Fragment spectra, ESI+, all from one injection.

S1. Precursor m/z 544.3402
93.0704 : 999 C7H9+; 125.0962 : 982; 107.0858 : 961 C8H11+; 99.0445 : 849 C5H7O2+; 95.0860 : 750 C7H11+; 81.0704 : 735 C6H9+; 83.0497 : 663 C5H7O+; 109.0650 : 637 C7H9O+; 133.1012 : 625 C10H13+; 123.0805 : 599; 183.1014 : 580 C10H15O3+; 109.1014 : 576 C8H13+; 151.1116 : 573 C10H15O+; 95.0495 : 559 C6H7O+; 121.1012 : 547 C9H13+; 149.0961 : 511 C10H13O+; 111.0805 : 474 C7H11O+; 147.1167 : 462 C11H15+
Interpretation: Best ion formula, uncertain: C28H51NO7P+. Likely class: Glycerophospholipids. This scan alone may not settle the call. Elutes at 297 s.

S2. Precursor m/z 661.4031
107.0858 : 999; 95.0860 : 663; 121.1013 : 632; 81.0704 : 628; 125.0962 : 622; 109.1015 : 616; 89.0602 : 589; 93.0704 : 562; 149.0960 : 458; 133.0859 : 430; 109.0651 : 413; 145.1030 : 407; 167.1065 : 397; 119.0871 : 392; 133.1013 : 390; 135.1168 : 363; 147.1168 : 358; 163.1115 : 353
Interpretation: Low-mass fragments fit 147.1168 C11H15+, 135.1168 C10H15+, 133.1013 C10H13+, 121.1013 C9H13+, 109.1015 C8H13+, 109.0651 C7H9O+, 107.0858 C8H11+, 95.0860 C7H11+, 93.0704 C7H9+, 89.0602 C4H9O2+, 81.0704 C6H9+. Commonly read as 89.0602 (polyethylene glycol unit), though other structures fit. Elutes at 307 s.

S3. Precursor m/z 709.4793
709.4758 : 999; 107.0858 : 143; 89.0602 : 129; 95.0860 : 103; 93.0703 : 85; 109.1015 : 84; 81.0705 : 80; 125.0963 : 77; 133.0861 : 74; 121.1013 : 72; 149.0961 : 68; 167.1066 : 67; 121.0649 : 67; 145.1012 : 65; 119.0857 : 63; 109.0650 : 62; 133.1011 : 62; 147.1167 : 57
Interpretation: Formula candidates: C40H70O8P+, score 0.57. Top candidate: [M+H]+ of C40H69O8P. If C40H70O8P+: fragment formulas: 167.1066 C10H15O2+, 149.0961 C10H13O+, 147.1167 C11H15+, 145.1012 C11H13+, 133.1011 C10H13+, 121.1013 C9H13+, 121.0649 C8H9O+, 119.0857 C9H11+, 109.1015 C8H13+, 109.0650 C7H9O+, 107.0858 C8H11+, 95.0860 C7H11+, 93.0703 C7H9+, 81.0705 C6H9+. Elutes at 313 s.

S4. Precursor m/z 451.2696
451.2673 : 999 C25H39O7+ precursor; 199.0635 : 634; 109.1015 : 440 C8H13+; 99.0445 : 260 C5H7O2+; 133.1013 : 252 C10H13+; 125.0962 : 239; 81.0705 : 238 C6H9+; 93.0703 : 229 C7H9+; 107.0858 : 223 C8H11+; 95.0859 : 221 C7H11+; 181.0528 : 198; 119.0857 : 183 C9H11+; 95.0496 : 173 C6H7O+; 123.0806 : 171; 121.1014 : 165 C9H13+; 255.2318 : 160 C16H31O2+ loss of C9H8O5; 161.0964 : 158 C11H13O+; 105.0702 : 147 C8H9+
Interpretation: Composition C25H39O7+; not identified further. Elutes at 272 s.

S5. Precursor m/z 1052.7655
89.0602 : 999 C4H9O2+; 133.0859 : 565 C6H13O3+; 87.0445 : 213 C4H7O2+; 177.1119 : 189 C8H17O4+; 85.1017 : 149 C6H13+; 117.0912 : 134 C6H13O2+; 97.1016 : 63 C7H13+; 131.0703 : 45 C6H11O3+; 83.0860 : 43 C6H11+; 90.0635 : 37; 111.1173 : 33; 221.1384 : 33; 161.1172 : 31; 175.0972 : 30; 134.0894 : 30; 447.3484 : 28; 313.3148 : 28; 107.0709 : 27
Interpretation: Tentatively CCCCCCCCCCCCCCCCOCCOCCOCCOCCOCCOCCOCCOCCOCCOCCOCCOCCOCCOCCOCCOCCOCCOCCO or a related isomer (C52H106O19, [M+NH4]+). Likely class: Organooxygen compounds. Elutes at 356 s.
Possible structures for C52H106O19 [M+NH4]+ (probability): 0.68 CCCCCCCCCCCCCCCCOCCOCCOCCOCCOCCOCCOCCOCCOCCOCCOCCOCCOCCOCCOCCOCCOCCOCCO | 0.32 something else

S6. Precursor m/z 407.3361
89.0602 : 999; 133.0860 : 502; 85.1017 : 189 C6H13+; 177.1121 : 109; 87.0446 : 81 C4H7O2+; 239.1488 : 79 C10H23O6+ loss of C12H24; 163.0966 : 62 C7H15O4+; 81.0705 : 55 C6H9+; 95.0860 : 54 C7H11+; 102.0679 : 52; 103.0394 : 50 C4H7O3+; 80.0551 : 48; 97.1016 : 46 C7H13+; 109.1015 : 41 C8H13+; 93.0704 : 40 C7H9+; 83.0862 : 38; 209.1012 : 38; 107.0860 : 35
Interpretation: [M+H]+ of C22H46O6; probably Laureth-5, CCCCCCCCCCCCOCCOCCOCCOCCOCCO or a near isomer. Likely class: Organooxygen compounds. Elutes at 335 s.
Possible structures for C22H46O6 [M+H]+ (probability): 0.71 Laureth-5, CCCCCCCCCCCCOCCOCCOCCOCCOCCO | 0.04 CCCCCCCCC(C)CCOCCOCCOCCOCCOCCO | 0.03 CCCCCCC(C)CCCCOCCOCCOCCOCCOCCO | 0.22 something else

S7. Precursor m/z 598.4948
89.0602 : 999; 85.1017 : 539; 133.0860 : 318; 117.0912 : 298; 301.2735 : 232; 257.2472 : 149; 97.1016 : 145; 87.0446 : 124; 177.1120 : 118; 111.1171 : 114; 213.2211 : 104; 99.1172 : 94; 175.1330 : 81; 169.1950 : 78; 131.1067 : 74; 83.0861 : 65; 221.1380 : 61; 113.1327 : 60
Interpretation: Low-mass fragments fit 169.1950 C12H25+, 133.0860 C6H13O3+, 131.1067 C7H15O2+, 117.0912 C6H13O2+, 113.1327 C8H17+, 111.1171 C8H15+, 99.1172 C7H15+, 97.1016 C7H13+, 89.0602 C4H9O2+, 87.0446 C4H7O2+, 85.1017 C6H13+, 83.0861 C6H11+. Commonly read as 133.0860 (polyethylene glycol unit), 89.0602 (polyethylene glycol unit), though other structures fit. Elutes at 347 s.

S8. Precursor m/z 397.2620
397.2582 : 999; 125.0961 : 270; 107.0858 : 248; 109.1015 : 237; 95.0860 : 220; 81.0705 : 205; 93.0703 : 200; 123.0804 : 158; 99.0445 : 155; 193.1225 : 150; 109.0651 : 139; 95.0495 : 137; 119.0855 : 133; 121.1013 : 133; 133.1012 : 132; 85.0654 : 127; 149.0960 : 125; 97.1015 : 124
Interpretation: Low-mass fragments fit 133.1012 C10H13+, 121.1013 C9H13+, 119.0855 C9H11+, 109.1015 C8H13+, 109.0651 C7H9O+, 107.0858 C8H11+, 99.0445 C5H7O2+, 97.1015 C7H13+, 95.0860 C7H11+, 95.0495 C6H7O+, 93.0703 C7H9+, 85.0654 C5H9O+, 81.0705 C6H9+. Elutes at 279 s.

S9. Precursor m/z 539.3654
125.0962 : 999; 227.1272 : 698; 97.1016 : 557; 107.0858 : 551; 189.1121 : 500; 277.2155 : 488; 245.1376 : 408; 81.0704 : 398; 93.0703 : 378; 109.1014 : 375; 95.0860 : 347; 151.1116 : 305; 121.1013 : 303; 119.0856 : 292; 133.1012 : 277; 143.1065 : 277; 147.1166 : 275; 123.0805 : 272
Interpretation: Low-mass fragments fit 147.1166 C11H15+, 133.1012 C10H13+, 121.1013 C9H13+, 119.0856 C9H11+, 109.1014 C8H13+, 107.0858 C8H11+, 97.1016 C7H13+, 95.0860 C7H11+, 93.0703 C7H9+, 81.0704 C6H9+. Elutes at 269 s.

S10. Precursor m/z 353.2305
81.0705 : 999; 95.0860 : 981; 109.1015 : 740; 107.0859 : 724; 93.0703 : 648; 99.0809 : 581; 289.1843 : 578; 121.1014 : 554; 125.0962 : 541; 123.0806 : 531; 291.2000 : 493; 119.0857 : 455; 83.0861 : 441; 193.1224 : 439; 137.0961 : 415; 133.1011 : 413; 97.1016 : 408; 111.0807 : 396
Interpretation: Low-mass fragments fit 137.0961 C9H13O+, 133.1011 C10H13+, 121.1014 C9H13+, 119.0857 C9H11+, 111.0807 C7H11O+, 109.1015 C8H13+, 107.0859 C8H11+, 99.0809 C6H11O+, 97.1016 C7H13+, 95.0860 C7H11+, 93.0703 C7H9+, 83.0861 C6H11+, 81.0705 C6H9+. Formula candidates: C20H33O5+, score 0.33. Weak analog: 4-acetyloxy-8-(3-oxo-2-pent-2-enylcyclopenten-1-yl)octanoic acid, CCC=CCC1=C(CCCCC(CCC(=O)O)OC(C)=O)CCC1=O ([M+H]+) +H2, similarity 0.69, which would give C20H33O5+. Elutes at 308 s.

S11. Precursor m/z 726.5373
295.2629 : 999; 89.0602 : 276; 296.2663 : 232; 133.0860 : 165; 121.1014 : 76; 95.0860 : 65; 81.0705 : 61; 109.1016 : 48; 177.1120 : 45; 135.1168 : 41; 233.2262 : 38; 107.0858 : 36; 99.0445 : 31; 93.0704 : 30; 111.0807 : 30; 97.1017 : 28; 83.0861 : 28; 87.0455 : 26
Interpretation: Low-mass fragments fit 133.0860 C6H13O3+, 121.1014 C9H13+, 95.0860 C7H11+, 89.0602 C4H9O2+, 81.0705 C6H9+. Commonly read as 133.0860 (polyethylene glycol unit), 89.0602 (polyethylene glycol unit), though other structures fit. Elutes at 346 s.

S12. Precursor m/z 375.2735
95.0859 : 999 C7H11+; 109.1014 : 940 C8H13+; 121.1013 : 844 C9H13+; 107.0858 : 828 C8H11+; 125.0962 : 793; 81.0705 : 770 C6H9+; 293.2109 : 764 C18H29O3+ loss of C2H10O3; 93.0703 : 749 C7H9+; 275.1999 : 654 C18H27O2+ loss of C2H12O4; 173.1195 : 639; 149.0981 : 629; 133.1012 : 623 C10H13+; 151.1116 : 580 C10H15O+; 321.2425 : 520 C20H33O3+ loss of 3 H2O; 155.1064 : 497 C9H15O2+; 135.1186 : 479; 193.1222 : 477 C12H17O2+ loss of C8H22O4; 137.0961 : 472 C9H13O+
Interpretation: Likely formula C20H38O6 ([M+H]+, ion C20H39O6+). Elutes at 293 s.

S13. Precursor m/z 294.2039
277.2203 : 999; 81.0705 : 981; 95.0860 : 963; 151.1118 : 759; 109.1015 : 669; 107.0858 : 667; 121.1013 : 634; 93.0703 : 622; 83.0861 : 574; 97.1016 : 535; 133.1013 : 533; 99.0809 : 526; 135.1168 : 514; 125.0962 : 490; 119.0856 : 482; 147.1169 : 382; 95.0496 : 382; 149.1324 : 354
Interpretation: Low-mass fragments fit 109.1015 C8H13+, 99.0809 C6H11O+, 97.1016 C7H13+, 95.0860 C7H11+, 93.0703 C7H9+, 83.0861 C6H11+, 81.0705 C6H9+. Elutes at 313 s.

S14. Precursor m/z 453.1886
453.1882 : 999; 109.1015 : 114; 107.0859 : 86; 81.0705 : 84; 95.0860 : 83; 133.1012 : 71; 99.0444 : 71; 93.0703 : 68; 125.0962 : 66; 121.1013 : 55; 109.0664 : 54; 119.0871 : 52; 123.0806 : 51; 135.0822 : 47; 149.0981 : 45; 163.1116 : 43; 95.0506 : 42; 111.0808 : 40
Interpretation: Low-mass fragments fit 133.1012 C10H13+, 121.1013 C9H13+, 111.0808 C7H11O+, 109.1015 C8H13+, 107.0859 C8H11+, 99.0444 C5H7O2+, 95.0860 C7H11+, 93.0703 C7H9+, 81.0705 C6H9+. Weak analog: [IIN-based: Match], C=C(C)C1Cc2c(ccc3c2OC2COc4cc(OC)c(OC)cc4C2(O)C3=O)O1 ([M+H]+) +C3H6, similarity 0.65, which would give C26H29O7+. Elutes at 279 s.

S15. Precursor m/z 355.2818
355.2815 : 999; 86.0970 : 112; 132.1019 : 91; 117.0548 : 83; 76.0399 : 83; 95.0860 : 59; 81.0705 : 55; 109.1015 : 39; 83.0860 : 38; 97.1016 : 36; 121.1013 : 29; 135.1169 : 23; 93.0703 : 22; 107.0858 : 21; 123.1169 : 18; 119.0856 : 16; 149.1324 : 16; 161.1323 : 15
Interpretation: Low-mass fragments fit 149.1324 C11H17+, 135.1169 C10H15+, 132.1019 C6H14NO2+, 123.1169 C9H15+, 121.1013 C9H13+, 119.0856 C9H11+, 117.0548 C5H9O3+, 109.1015 C8H13+, 107.0858 C8H11+, 97.1016 C7H13+, 95.0860 C7H11+, 93.0703 C7H9+, 86.0970 C5H12N+, 83.0860 C6H11+, 81.0705 C6H9+, 76.0399 C2H6NO2+. Commonly read as 86.0970 (leucine or isoleucine immonium), though other structures fit. Elutes at 335 s.

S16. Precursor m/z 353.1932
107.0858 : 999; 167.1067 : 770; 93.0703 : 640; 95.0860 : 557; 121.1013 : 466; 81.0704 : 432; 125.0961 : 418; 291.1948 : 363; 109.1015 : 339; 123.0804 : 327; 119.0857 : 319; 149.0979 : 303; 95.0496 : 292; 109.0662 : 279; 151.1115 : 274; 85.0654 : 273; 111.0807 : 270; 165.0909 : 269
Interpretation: Low-mass fragments fit 121.1013 C9H13+, 119.0857 C9H11+, 111.0807 C7H11O+, 109.1015 C8H13+, 107.0858 C8H11+, 95.0860 C7H11+, 95.0496 C6H7O+, 93.0703 C7H9+, 85.0654 C5H9O+, 81.0704 C6H9+. Elutes at 268 s.

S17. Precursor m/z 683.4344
683.4337 : 999 C35H64NaO11+ precursor; 89.0602 : 77 C4H9O2+; 605.4234 : 61; 133.0860 : 55 C6H13O3+; 253.2160 : 48 C16H29O2+; 107.0858 : 27 C8H11+; 95.0860 : 25 C7H11+; 597.3239 : 25 C29H50NaO11+ loss of C6H14; 109.1014 : 23 C8H13+; 121.1013 : 22 C9H13+; 81.0704 : 19 C6H9+; 93.0703 : 16 C7H9+; 87.0446 : 16 C4H7O2+; 151.1117 : 16 C10H15O+; 137.1323 : 16 C10H17+; 125.0962 : 15; 177.1144 : 15; 119.0871 : 14
Interpretation: Tentatively CCCCCCCCCc1ccc(OCCOCCOCCOCCOCCOCCOCCOCCOCCOCCO)cc1 or a related isomer (C35H64O11, [M+Na]+). Another ion of the same compound would help confirm this. Elutes at 325 s.

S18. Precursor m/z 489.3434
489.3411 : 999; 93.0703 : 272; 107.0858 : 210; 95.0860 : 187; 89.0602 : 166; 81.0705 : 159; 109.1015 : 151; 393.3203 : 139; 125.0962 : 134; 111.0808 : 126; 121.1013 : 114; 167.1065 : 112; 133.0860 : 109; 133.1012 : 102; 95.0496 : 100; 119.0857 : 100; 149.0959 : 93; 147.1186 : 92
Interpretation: Low-mass fragments fit 133.1012 C10H13+, 133.0860 C6H13O3+, 121.1013 C9H13+, 119.0857 C9H11+, 111.0808 C7H11O+, 109.1015 C8H13+, 107.0858 C8H11+, 95.0860 C7H11+, 95.0496 C6H7O+, 93.0703 C7H9+, 89.0602 C4H9O2+, 81.0705 C6H9+. Commonly read as 133.0860 (polyethylene glycol unit), 89.0602 (polyethylene glycol unit), though other structures fit. Formula candidates: C26H49O8+, score 0.37. Elutes at 311 s.

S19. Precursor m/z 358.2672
159.0764 : 999 C6H11N2O3+ loss of C12H25NO; 113.0712 : 272 C5H9N2O+; 341.2433 : 272 C18H33N2O4+ loss of NH3; 95.0860 : 178 C7H11+; 115.0868 : 174 C5H11N2O+; 109.1027 : 131; 254.2475 : 118 C16H32NO+ loss of C2H4N2O3; 81.0704 : 114 C6H9+; 125.0962 : 101; 114.0551 : 99 C5H8NO2+; 183.1742 : 91 C12H23O+ loss of C6H13N3O3; 153.0910 : 80 C9H13O2+; 107.0859 : 79 C8H11+; 93.0704 : 78 C7H9+; 160.0802 : 70; 97.1016 : 69 C7H13+; 111.0820 : 62; 121.1014 : 61 C9H13+
Interpretation: Tentatively Citrulline-C12:0, CCCCCCCCCCCC(=O)NC(CCCNC(N)=O)C(=O)O or a related isomer (C18H35N3O4, [M+H]+). The candidate was generated in silico. Likely class: Carboxylic acids and derivatives. Elutes at 277 s.
Possible structures for C18H35N3O4 [M+H]+ (probability): 0.87 Citrulline-C12:0, CCCCCCCCCCCC(=O)NC(CCCNC(N)=O)C(=O)O (in silico) | 0.13 something else

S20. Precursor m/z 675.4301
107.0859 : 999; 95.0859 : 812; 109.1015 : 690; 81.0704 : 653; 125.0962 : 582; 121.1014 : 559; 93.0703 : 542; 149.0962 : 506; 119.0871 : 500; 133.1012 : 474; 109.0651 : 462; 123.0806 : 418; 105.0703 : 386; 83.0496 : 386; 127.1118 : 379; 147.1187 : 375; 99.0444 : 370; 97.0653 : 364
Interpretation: Low-mass fragments fit 149.0962 C10H13O+, 133.1012 C10H13+, 127.1118 C8H15O+, 121.1014 C9H13+, 109.1015 C8H13+, 109.0651 C7H9O+, 107.0859 C8H11+, 105.0703 C8H9+, 99.0444 C5H7O2+, 97.0653 C6H9O+, 95.0859 C7H11+, 93.0703 C7H9+, 83.0496 C5H7O+, 81.0704 C6H9+. Elutes at 306 s.

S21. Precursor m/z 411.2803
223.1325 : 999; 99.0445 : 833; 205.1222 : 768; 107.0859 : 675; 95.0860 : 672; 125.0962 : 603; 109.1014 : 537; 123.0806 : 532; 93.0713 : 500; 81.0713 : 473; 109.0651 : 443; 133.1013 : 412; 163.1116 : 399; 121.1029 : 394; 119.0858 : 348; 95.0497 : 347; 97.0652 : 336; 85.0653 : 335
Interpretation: Low-mass fragments fit 133.1013 C10H13+, 119.0858 C9H11+, 109.1014 C8H13+, 109.0651 C7H9O+, 107.0859 C8H11+, 99.0445 C5H7O2+, 97.0652 C6H9O+, 95.0860 C7H11+, 95.0497 C6H7O+, 85.0653 C5H9O+. Elutes at 272 s.

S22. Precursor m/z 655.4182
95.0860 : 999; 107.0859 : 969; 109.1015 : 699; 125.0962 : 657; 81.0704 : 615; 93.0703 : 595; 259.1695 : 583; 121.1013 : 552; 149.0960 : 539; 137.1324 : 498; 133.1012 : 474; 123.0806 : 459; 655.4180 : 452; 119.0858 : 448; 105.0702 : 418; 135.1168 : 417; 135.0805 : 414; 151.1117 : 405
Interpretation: Low-mass fragments fit 137.1324 C10H17+, 135.1168 C10H15+, 135.0805 C9H11O+, 133.1012 C10H13+, 121.1013 C9H13+, 119.0858 C9H11+, 109.1015 C8H13+, 107.0859 C8H11+, 105.0702 C8H9+, 95.0860 C7H11+, 93.0703 C7H9+, 81.0704 C6H9+. Formula candidates: C39H59O8+, score 0.24. Elutes at 308 s.

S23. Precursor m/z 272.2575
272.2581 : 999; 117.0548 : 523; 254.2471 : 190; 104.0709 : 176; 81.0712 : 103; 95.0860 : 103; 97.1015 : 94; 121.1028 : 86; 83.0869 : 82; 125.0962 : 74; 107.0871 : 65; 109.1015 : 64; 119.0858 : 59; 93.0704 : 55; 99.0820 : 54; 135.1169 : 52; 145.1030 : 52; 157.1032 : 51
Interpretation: Best ion formula, uncertain: C16H34NO2+. This scan alone may not settle the call. Elutes at 274 s.

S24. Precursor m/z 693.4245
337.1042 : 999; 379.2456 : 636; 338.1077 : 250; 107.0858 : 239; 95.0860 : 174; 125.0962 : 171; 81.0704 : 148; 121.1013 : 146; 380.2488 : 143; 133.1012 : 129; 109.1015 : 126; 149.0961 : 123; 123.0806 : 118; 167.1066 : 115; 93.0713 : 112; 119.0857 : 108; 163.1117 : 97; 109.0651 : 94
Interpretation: Low-mass fragments fit 133.1012 C10H13+, 121.1013 C9H13+, 119.0857 C9H11+, 109.1015 C8H13+, 109.0651 C7H9O+, 107.0858 C8H11+, 95.0860 C7H11+, 81.0704 C6H9+. Elutes at 302 s.

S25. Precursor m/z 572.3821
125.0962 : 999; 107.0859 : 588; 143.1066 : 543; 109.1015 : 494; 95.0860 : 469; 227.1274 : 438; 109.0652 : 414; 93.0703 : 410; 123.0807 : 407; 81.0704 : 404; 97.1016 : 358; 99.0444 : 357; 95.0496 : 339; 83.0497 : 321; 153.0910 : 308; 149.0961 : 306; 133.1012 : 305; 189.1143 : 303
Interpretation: Low-mass fragments fit 133.1012 C10H13+, 109.1015 C8H13+, 109.0652 C7H9O+, 107.0859 C8H11+, 99.0444 C5H7O2+, 97.1016 C7H13+, 95.0860 C7H11+, 95.0496 C6H7O+, 93.0703 C7H9+, 83.0497 C5H7O+, 81.0704 C6H9+. Elutes at 274 s.

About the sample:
Organism: Homo sapiens
Acquired on: Q Exactive
Sample metadata: material: skin swab
Dataset: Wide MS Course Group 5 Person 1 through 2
